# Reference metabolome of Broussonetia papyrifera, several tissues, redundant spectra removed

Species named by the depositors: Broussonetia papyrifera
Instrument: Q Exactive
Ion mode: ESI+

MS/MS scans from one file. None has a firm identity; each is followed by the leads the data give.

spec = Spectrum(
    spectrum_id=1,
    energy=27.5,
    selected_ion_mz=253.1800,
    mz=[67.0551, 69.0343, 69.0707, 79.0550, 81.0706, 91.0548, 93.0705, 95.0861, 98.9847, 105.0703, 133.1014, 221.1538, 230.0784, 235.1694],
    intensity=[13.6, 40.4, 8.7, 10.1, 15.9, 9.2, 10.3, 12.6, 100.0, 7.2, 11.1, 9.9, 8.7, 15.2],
    label=["C5H7+ loss of C10H18O3", "C4H5O+ loss of C11H20O2", "C5H9+ loss of C10H16O3", "C6H7+ loss of C9H18O3", "C6H9+ loss of C9H16O3", "C7H7+ loss of C8H18O3", "C7H9+ loss of C8H16O3", "C7H11+ loss of C8H14O3", "", "C8H9+ loss of C7H16O3", "C10H13+ loss of C5H12O3", "C14H21O2+ loss of CH4O", "", "C15H23O2+ loss of H2O"]
)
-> Ion formula C15H25O3+; adduct and structure open.

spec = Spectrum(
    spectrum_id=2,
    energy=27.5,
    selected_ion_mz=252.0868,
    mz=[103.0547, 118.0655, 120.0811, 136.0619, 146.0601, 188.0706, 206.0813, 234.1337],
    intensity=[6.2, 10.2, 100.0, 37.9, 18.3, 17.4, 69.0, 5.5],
    label=["C8H7+ loss of C4H7NO5", "C8H8N+ loss of C4H6O5", "C8H10N+ phenylalanine immonium", "", "C9H8NO+ loss of C3H6O4", "C11H10NO2+ loss of CH2O2 + H2O", "C11H12NO3+ loss of CH2O2", ""]
)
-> Likely n-carboxyacetyl-d-phenylalanine, O=C(O)CC(=O)NC(Cc1ccccc1)C(=O)O (C12H13NO5, [M+H]+). Class: Carboxylic acids and derivatives.
Ranked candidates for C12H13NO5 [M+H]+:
0.73 n-carboxyacetyl-d-phenylalanine, O=C(O)CC(=O)NC(Cc1ccccc1)C(=O)O
0.27 none of these

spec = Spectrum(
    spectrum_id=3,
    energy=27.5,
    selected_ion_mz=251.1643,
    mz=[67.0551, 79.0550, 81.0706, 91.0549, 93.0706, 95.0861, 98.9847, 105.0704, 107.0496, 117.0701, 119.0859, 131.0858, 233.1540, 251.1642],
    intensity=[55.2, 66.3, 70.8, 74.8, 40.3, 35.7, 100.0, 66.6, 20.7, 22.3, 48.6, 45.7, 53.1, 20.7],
    label=["C5H7+ loss of C10H16O3", "C6H7+ loss of C9H16O3", "C6H9+ loss of C9H14O3", "C7H7+ loss of C8H16O3", "C7H9+ loss of C8H14O3", "C7H11+ loss of C8H12O3", "", "C8H9+ loss of C7H14O3", "C7H7O+ loss of C8H16O2", "C9H9+ loss of C6H14O3", "C9H11+ loss of C6H12O3", "C10H11+ loss of C5H12O3", "C15H21O2+ loss of H2O", "C15H23O3+ precursor"]
)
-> Ion formula C15H23O3+; adduct and structure open.

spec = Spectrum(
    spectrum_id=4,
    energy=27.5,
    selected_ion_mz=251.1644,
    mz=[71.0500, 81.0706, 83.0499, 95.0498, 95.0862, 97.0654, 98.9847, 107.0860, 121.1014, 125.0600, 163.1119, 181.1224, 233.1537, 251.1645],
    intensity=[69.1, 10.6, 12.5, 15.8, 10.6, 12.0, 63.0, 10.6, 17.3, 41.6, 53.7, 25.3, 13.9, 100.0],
    label=["C4H7O+ loss of C11H16O2", "C6H9+ loss of C9H14O3", "C5H7O+ loss of C10H16O2", "C6H7O+ loss of C9H16O2", "C7H11+ loss of C8H12O3", "C6H9O+ loss of C9H14O2", "", "C8H11+ loss of C7H12O3", "C9H13+ loss of C6H10O3", "C7H9O2+ loss of C8H14O", "C11H15O+ loss of C4H8O2", "C11H17O2+ loss of C4H6O", "C15H21O2+ loss of H2O", "C15H23O3+ precursor"]
)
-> C15H23O3+; most likely C15H22O3 as [M+H]+. No structure assigned.

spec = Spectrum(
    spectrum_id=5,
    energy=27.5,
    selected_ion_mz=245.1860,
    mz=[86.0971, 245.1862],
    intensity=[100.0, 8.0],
    label=["C5H12N+ loss of C7H13NO3", "C12H25N2O3+ precursor"]
)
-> [M+H]+ of C12H24N2O3; a weak lead is Leucylleucine, CC(C)CC(N)C(=O)NC(CC(C)C)C(=O)O or something close to it. Class: Carboxylic acids and derivatives.
Ranked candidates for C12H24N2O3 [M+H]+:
0.53 Leucylleucine, CC(C)CC(N)C(=O)NC(CC(C)C)C(=O)O
0.07 H-Leu-Ile-OH, CCC(C)C(NC(=O)C(N)CC(C)C)C(=O)O
0.04 H-Ile-Leu-OH, CCC(C)C(N)C(=O)NC(CC(C)C)C(=O)O
0.36 none of these

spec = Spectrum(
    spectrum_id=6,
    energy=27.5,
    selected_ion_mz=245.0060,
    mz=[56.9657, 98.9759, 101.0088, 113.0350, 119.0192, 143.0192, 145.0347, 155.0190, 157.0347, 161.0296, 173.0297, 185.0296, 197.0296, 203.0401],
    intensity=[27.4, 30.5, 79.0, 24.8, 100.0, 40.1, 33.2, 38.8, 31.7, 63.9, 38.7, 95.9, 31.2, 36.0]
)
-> By mass alone: 113.0350 C4H5N2O2+.

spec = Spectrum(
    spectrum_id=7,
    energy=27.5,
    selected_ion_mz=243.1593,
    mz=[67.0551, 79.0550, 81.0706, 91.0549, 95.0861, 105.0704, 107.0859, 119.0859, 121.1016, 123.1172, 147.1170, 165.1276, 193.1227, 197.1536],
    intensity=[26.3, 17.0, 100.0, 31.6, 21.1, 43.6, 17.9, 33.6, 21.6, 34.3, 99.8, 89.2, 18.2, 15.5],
    label=["C5H7+ loss of C8H16O4", "C6H7+ loss of C7H16O4", "C6H9+ loss of C7H14O4", "C7H7+ loss of C6H16O4", "C7H11+ loss of C6H12O4", "C8H9+ loss of C5H14O4", "C8H11+ loss of C5H12O4", "C9H11+ loss of C4H12O4", "C9H13+ loss of C4H10O4", "C9H15+ loss of C4H8O4", "C11H15+ loss of C2H8O4", "C11H17O+ loss of C2H6O3", "C12H17O2+ loss of CH6O2", "C12H21O2+ loss of CH2O2"]
)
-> C13H23O4+; most likely C13H22O4 as [M+H]+. No structure assigned.

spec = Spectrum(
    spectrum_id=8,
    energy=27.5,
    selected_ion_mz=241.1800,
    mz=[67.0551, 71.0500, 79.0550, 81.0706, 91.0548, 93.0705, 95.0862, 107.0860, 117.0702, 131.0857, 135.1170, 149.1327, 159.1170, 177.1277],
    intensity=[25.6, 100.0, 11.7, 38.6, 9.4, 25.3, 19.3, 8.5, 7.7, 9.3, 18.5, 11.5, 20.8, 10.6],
    label=["C5H7+ loss of C9H18O3", "C4H7O+ loss of C10H18O2", "C6H7+ loss of C8H18O3", "C6H9+ loss of C8H16O3", "C7H7+ loss of C7H18O3", "C7H9+ loss of C7H16O3", "C7H11+ loss of C7H14O3", "C8H11+ loss of C6H14O3", "C9H9+ loss of C5H16O3", "C10H11+ loss of C4H14O3", "C10H15+ loss of C4H10O3", "C11H17+ loss of C3H8O3", "C12H15+ loss of C2H10O3", "C12H17O+ loss of C2H8O2"]
)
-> C14H25O3+; most likely C14H24O3 as [M+H]+. No structure assigned.
Ranked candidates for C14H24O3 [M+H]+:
0.21 methyl 12-methoxydodeca-9,11-dienoate, COC=CC=CCCCCCCCC(=O)OC
0.79 none of these

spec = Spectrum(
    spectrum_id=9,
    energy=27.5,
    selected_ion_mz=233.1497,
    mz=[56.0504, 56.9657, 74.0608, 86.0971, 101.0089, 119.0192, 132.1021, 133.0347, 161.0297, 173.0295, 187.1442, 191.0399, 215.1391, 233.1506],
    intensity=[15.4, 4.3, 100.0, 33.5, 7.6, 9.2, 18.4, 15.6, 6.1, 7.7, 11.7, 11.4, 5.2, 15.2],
    label=["C3H6N+ loss of C7H15NO4", "", "C3H8NO+ loss of C7H13NO3", "C5H12N+ loss of C5H9NO4", "", "", "C6H14NO2+ loss of C4H7NO2", "", "", "", "C9H19N2O2+ loss of CH2O2", "", "C10H19N2O3+ loss of H2O", "C10H21N2O4+ precursor"]
)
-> C10H21N2O4+; most likely C10H20N2O4 as [M+H]+. No structure assigned.
Ranked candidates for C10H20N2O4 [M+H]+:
0.30 Threonylleucine, CC(C)CC(NC(=O)C(N)C(C)O)C(=O)O
0.10 Thr-Ile, CCC(C)C(NC(=O)C(N)C(C)O)C(=O)O
0.60 none of these

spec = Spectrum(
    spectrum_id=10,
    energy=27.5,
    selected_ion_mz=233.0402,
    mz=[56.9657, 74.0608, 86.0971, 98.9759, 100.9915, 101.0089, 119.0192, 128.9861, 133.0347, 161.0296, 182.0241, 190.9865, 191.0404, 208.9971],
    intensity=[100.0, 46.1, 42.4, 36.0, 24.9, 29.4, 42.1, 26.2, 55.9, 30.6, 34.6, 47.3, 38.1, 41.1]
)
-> No confident match or formula.

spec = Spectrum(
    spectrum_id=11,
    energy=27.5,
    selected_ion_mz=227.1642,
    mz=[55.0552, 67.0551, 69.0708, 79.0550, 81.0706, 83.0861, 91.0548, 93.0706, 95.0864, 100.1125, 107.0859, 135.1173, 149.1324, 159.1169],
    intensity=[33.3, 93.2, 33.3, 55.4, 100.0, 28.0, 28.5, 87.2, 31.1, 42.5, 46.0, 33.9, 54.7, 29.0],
    label=["C4H7+ loss of C9H16O3", "C5H7+ loss of C8H16O3", "C5H9+ loss of C8H14O3", "C6H7+ loss of C7H16O3", "C6H9+ loss of C7H14O3", "C6H11+ loss of C7H12O3", "C7H7+ loss of C6H16O3", "C7H9+ loss of C6H14O3", "C7H11+ loss of C6H12O3", "", "C8H11+ loss of C5H12O3", "C10H15+ loss of C3H8O3", "C11H17+ loss of C2H6O3", "C12H15+ loss of CH8O3"]
)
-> C13H23O3+; most likely C13H22O3 as [M+H]+. No structure assigned.

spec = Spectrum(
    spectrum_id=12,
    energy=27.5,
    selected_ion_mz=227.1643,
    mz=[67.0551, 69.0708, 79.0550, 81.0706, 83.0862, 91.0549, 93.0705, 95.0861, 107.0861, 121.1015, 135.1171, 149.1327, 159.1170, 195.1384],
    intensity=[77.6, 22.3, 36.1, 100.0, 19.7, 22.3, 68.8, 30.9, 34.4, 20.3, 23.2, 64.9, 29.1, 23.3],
    label=["C5H7+ loss of C8H16O3", "C5H9+ loss of C8H14O3", "C6H7+ loss of C7H16O3", "C6H9+ loss of C7H14O3", "C6H11+ loss of C7H12O3", "C7H7+ loss of C6H16O3", "C7H9+ loss of C6H14O3", "C7H11+ loss of C6H12O3", "C8H11+ loss of C5H12O3", "C9H13+ loss of C4H10O3", "C10H15+ loss of C3H8O3", "C11H17+ loss of C2H6O3", "C12H15+ loss of CH8O3", "C12H19O2+ loss of CH4O"]
)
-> C13H23O3+; most likely C13H22O3 as [M+H]+. No structure assigned.

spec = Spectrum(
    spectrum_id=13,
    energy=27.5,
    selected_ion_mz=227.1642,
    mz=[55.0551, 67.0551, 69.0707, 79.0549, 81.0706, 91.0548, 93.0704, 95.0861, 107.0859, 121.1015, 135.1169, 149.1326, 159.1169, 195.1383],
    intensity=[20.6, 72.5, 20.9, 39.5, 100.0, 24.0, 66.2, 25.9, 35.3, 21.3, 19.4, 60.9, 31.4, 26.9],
    label=["C4H7+ loss of C9H16O3", "C5H7+ loss of C8H16O3", "C5H9+ loss of C8H14O3", "C6H7+ loss of C7H16O3", "C6H9+ loss of C7H14O3", "C7H7+ loss of C6H16O3", "C7H9+ loss of C6H14O3", "C7H11+ loss of C6H12O3", "C8H11+ loss of C5H12O3", "C9H13+ loss of C4H10O3", "C10H15+ loss of C3H8O3", "C11H17+ loss of C2H6O3", "C12H15+ loss of CH8O3", "C12H19O2+ loss of CH4O"]
)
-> C13H23O3+; most likely C13H22O3 as [M+H]+. No structure assigned.

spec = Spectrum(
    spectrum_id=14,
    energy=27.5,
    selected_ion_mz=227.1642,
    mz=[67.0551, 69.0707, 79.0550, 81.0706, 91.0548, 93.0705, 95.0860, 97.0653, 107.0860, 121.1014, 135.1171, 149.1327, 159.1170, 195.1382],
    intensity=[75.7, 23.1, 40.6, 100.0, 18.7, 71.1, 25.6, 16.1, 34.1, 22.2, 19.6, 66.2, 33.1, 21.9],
    label=["C5H7+ loss of C8H16O3", "C5H9+ loss of C8H14O3", "C6H7+ loss of C7H16O3", "C6H9+ loss of C7H14O3", "C7H7+ loss of C6H16O3", "C7H9+ loss of C6H14O3", "C7H11+ loss of C6H12O3", "C6H9O+ loss of C7H14O2", "C8H11+ loss of C5H12O3", "C9H13+ loss of C4H10O3", "C10H15+ loss of C3H8O3", "C11H17+ loss of C2H6O3", "C12H15+ loss of CH8O3", "C12H19O2+ loss of CH4O"]
)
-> C13H23O3+; most likely C13H22O3 as [M+H]+. No structure assigned. Class: Fatty Acyls.

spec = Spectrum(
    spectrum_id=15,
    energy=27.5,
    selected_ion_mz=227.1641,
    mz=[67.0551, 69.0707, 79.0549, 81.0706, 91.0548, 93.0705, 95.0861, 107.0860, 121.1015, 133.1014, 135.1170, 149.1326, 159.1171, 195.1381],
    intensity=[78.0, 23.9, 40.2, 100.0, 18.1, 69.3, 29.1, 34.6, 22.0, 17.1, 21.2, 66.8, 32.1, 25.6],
    label=["C5H7+ loss of C8H16O3", "C5H9+ loss of C8H14O3", "C6H7+ loss of C7H16O3", "C6H9+ loss of C7H14O3", "C7H7+ loss of C6H16O3", "C7H9+ loss of C6H14O3", "C7H11+ loss of C6H12O3", "C8H11+ loss of C5H12O3", "C9H13+ loss of C4H10O3", "C10H13+ loss of C3H10O3", "C10H15+ loss of C3H8O3", "C11H17+ loss of C2H6O3", "C12H15+ loss of CH8O3", "C12H19O2+ loss of CH4O"]
)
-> C13H23O3+; most likely C13H22O3 as [M+H]+. No structure assigned.

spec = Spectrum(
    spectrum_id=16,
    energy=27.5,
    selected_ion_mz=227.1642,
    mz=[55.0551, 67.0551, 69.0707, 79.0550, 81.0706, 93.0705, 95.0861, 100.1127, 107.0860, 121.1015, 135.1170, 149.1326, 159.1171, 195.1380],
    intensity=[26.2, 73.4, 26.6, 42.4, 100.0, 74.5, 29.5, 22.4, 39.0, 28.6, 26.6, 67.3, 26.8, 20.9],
    label=["C4H7+ loss of C9H16O3", "C5H7+ loss of C8H16O3", "C5H9+ loss of C8H14O3", "C6H7+ loss of C7H16O3", "C6H9+ loss of C7H14O3", "C7H9+ loss of C6H14O3", "C7H11+ loss of C6H12O3", "", "C8H11+ loss of C5H12O3", "C9H13+ loss of C4H10O3", "C10H15+ loss of C3H8O3", "C11H17+ loss of C2H6O3", "C12H15+ loss of CH8O3", "C12H19O2+ loss of CH4O"]
)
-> C13H23O3+; most likely C13H22O3 as [M+H]+. No structure assigned.

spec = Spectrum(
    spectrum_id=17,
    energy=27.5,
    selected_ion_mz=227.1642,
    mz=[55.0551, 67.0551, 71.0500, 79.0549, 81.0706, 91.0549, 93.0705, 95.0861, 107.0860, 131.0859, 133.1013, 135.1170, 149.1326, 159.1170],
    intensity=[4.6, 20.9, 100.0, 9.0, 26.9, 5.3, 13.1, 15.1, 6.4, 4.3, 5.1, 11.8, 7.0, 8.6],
    label=["C4H7+ loss of C9H16O3", "C5H7+ loss of C8H16O3", "C4H7O+ loss of C9H16O2", "C6H7+ loss of C7H16O3", "C6H9+ loss of C7H14O3", "C7H7+ loss of C6H16O3", "C7H9+ loss of C6H14O3", "C7H11+ loss of C6H12O3", "C8H11+ loss of C5H12O3", "C10H11+ loss of C3H12O3", "C10H13+ loss of C3H10O3", "C10H15+ loss of C3H8O3", "C11H17+ loss of C2H6O3", "C12H15+ loss of CH8O3"]
)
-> A weak lead: FA 12:2;O methyl ester, C13H22O3, [M+H]+.

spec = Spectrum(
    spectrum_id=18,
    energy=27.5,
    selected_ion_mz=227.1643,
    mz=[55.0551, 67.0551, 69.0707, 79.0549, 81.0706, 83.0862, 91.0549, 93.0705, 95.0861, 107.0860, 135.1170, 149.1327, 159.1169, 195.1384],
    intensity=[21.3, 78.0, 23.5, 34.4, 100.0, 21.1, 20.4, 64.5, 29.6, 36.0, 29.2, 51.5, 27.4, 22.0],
    label=["C4H7+ loss of C9H16O3", "C5H7+ loss of C8H16O3", "C5H9+ loss of C8H14O3", "C6H7+ loss of C7H16O3", "C6H9+ loss of C7H14O3", "C6H11+ loss of C7H12O3", "C7H7+ loss of C6H16O3", "C7H9+ loss of C6H14O3", "C7H11+ loss of C6H12O3", "C8H11+ loss of C5H12O3", "C10H15+ loss of C3H8O3", "C11H17+ loss of C2H6O3", "C12H15+ loss of CH8O3", "C12H19O2+ loss of CH4O"]
)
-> C13H23O3+; most likely C13H22O3 as [M+H]+. No structure assigned.

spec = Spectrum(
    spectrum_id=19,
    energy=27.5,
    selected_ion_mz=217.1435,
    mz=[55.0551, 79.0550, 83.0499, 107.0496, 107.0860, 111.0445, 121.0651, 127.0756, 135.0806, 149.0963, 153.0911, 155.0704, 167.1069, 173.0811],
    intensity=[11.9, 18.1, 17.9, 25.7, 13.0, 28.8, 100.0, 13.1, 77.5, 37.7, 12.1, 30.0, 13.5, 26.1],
    label=["C4H7+ loss of C7H14O4", "C6H7+ loss of C5H14O4", "C5H7O+ loss of C6H14O3", "C7H7O+ loss of C4H14O3", "C8H11+ loss of C3H10O4", "C6H7O2+ loss of C5H14O2", "C8H9O+ loss of C3H12O3", "C7H11O2+ loss of C4H10O2", "C9H11O+ loss of C2H10O3", "C10H13O+ loss of CH8O3", "C9H13O2+ loss of C2H8O2", "C8H11O3+ loss of C3H10O", "C10H15O2+ loss of CH6O2", "C8H13O4+ loss of C3H8"]
)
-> C11H21O4+; most likely C11H20O4 as [M+H]+. No structure assigned.

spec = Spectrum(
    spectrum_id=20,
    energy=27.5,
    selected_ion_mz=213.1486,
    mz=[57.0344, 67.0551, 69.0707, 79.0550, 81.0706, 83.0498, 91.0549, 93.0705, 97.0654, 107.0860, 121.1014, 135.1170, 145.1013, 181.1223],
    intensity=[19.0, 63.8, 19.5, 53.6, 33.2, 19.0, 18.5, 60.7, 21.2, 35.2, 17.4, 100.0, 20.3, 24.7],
    label=["C3H5O+ loss of C9H16O2", "C5H7+ loss of C7H14O3", "C5H9+ loss of C7H12O3", "C6H7+ loss of C6H14O3", "C6H9+ loss of C6H12O3", "C5H7O+ loss of C7H14O2", "C7H7+ loss of C5H14O3", "C7H9+ loss of C5H12O3", "C6H9O+ loss of C6H12O2", "C8H11+ loss of C4H10O3", "C9H13+ loss of C3H8O3", "C10H15+ loss of C2H6O3", "C11H13+ loss of CH8O3", "C11H17O2+ loss of CH4O"]
)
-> C12H21O3+; most likely C12H20O3 as [M+H]+. No structure assigned.

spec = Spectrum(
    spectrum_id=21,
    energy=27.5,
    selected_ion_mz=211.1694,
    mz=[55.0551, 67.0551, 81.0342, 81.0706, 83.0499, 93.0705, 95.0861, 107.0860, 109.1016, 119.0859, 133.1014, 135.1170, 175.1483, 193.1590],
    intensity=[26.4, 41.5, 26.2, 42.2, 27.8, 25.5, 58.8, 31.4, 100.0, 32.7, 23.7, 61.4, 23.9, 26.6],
    label=["C4H7+ loss of C9H16O2", "C5H7+ loss of C8H16O2", "C5H5O+ loss of C8H18O", "C6H9+ loss of C7H14O2", "C5H7O+ loss of C8H16O", "C7H9+ loss of C6H14O2", "C7H11+ loss of C6H12O2", "C8H11+ loss of C5H12O2", "C8H13+ loss of C5H10O2", "", "C10H13+ loss of C3H10O2", "C10H15+ loss of C3H8O2", "C13H19+ loss of 2 H2O", "C13H21O+ loss of H2O"]
)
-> C13H23O2+; most likely C13H22O2 as [M+H]+. No structure assigned.

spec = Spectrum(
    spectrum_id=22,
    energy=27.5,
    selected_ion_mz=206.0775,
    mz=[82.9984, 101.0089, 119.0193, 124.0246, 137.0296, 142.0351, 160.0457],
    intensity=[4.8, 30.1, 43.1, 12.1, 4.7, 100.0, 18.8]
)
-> Reads as magnesium adduct ion (MgC8H12N3O2+).

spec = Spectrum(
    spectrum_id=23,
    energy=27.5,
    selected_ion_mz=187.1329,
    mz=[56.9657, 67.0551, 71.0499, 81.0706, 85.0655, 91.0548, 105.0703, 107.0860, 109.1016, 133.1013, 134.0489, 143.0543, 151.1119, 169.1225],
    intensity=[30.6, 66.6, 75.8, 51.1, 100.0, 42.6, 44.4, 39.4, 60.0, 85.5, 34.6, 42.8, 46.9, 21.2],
    label=["", "C5H7+ loss of C5H12O3", "C4H7O+ loss of C6H12O2", "C6H9+ loss of C4H10O3", "C5H9O+ loss of C5H10O2", "C7H7+ loss of C3H12O3", "C8H9+ loss of C2H10O3", "C8H11+ loss of C2H8O3", "C8H13+ loss of C2H6O3", "C10H13+ loss of 3 H2O", "", "", "C10H15O+ loss of 2 H2O", "C10H17O2+ loss of H2O"]
)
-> C10H19O3+; most likely C10H18O3 as [M+H]+. No structure assigned.

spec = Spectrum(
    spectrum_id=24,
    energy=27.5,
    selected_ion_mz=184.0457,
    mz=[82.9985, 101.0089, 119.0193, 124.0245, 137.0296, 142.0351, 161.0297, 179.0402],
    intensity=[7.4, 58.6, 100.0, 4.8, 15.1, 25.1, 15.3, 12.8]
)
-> Reads as magnesium adduct ion (MgC6H10NO4+).

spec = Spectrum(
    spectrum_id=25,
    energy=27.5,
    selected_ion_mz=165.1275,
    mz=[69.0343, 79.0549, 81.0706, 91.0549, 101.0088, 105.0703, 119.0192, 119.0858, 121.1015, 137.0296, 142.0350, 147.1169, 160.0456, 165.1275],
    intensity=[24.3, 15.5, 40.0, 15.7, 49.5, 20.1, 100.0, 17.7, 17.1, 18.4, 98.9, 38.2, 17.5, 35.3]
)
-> Ion formula C11H17O+; adduct and structure open. Some main peaks are unassigned, so the spectrum may be mixed.

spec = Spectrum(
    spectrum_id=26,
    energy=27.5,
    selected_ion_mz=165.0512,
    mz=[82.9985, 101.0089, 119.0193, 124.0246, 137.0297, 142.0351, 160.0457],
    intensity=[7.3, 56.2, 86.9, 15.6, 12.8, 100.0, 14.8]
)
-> Reads as magnesium adduct ion (MgC6H9N2O2+).

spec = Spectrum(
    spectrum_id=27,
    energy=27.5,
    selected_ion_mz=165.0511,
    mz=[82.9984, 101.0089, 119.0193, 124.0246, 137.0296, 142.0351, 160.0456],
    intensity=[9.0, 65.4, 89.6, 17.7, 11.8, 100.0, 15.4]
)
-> Reads as magnesium adduct ion (MgC6H9N2O2+).

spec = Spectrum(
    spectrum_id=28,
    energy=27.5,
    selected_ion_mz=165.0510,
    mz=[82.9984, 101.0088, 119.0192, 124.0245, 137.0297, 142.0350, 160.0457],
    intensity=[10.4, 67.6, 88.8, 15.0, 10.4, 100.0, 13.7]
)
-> Reads as magnesium adduct ion (MgC6H9N2O2+).

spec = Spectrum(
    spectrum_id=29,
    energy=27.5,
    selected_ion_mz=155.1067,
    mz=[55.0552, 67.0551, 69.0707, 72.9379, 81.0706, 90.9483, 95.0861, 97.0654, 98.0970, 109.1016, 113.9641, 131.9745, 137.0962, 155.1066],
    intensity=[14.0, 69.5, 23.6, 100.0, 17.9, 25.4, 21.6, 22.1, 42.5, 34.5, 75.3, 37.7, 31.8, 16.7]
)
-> C9H15O2+; most likely C9H14O2 as [M+H]+. No structure assigned. Some main peaks are unassigned, so the spectrum may be mixed.
